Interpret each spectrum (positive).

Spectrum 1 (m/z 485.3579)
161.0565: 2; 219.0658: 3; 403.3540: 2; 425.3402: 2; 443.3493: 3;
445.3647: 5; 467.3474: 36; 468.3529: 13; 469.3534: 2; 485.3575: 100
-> Tentative composition C31H49O4+. This scan alone may not settle the call. Confidence 0.76. Retention time: 8.6 min.
Annotated peaks: 485.3575 precursor | 467.3474 C31H47O3+ loss of H2O | 443.3493 C29H47O3+ loss of C2H2O | 425.3402 C29H45O2+ loss of C2H4O2 | 403.3540 C27H47O2+ loss of C4H2O2 | 219.0658 C12H11O4+

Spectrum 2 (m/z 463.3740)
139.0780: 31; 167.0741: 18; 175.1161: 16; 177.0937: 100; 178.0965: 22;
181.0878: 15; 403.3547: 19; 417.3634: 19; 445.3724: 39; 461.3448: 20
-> Neutral losses: C2H4O2 to 403.3547. Retention time: 8.6 min.

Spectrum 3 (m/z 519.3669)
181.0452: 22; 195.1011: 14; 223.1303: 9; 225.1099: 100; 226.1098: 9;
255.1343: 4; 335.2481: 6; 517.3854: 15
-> Ion C29H52NaO6+, likely [M+Na]+ of C29H52O6; structure open. This scan alone may not settle the call. Confidence 0.70. Retention time: 8.7 min.
Annotated peaks: 181.0452 C7H10NaO4+

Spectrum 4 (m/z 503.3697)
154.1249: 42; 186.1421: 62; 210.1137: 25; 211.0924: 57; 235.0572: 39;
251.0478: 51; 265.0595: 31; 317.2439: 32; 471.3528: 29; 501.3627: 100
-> Unassigned. Retention time: 8.7 min.

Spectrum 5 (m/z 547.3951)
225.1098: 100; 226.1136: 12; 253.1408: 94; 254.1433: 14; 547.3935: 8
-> Tentative formulas, best first: C28H55N2O8+ (94% of fragment height). Retention time: 8.7 min.

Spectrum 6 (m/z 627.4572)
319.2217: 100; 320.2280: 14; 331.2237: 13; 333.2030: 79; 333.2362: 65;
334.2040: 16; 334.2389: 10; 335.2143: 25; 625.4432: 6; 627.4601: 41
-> Tentative composition C37H64NaO6+. Another ion of the same compound would help confirm this. Confidence 0.54. Retention time: 8.8 min.
Annotated peaks: 627.4601 precursor | 333.2362 C19H34NaO3+ | 319.2217 C18H32NaO3+

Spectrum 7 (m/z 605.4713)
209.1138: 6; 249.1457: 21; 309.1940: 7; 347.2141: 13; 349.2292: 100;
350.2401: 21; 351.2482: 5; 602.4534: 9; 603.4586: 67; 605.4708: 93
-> Tentative composition C35H66NaO6+. This scan alone may not settle the call. Retention time: 8.8 min.

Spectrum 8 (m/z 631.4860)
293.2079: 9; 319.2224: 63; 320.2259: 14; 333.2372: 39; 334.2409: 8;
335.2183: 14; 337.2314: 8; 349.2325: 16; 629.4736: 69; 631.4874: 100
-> Tentative composition C39H67O6+. This scan alone may not settle the call. Retention time: 8.9 min.

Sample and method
Source given for the study: animalia
Instrument: maXis
Preparation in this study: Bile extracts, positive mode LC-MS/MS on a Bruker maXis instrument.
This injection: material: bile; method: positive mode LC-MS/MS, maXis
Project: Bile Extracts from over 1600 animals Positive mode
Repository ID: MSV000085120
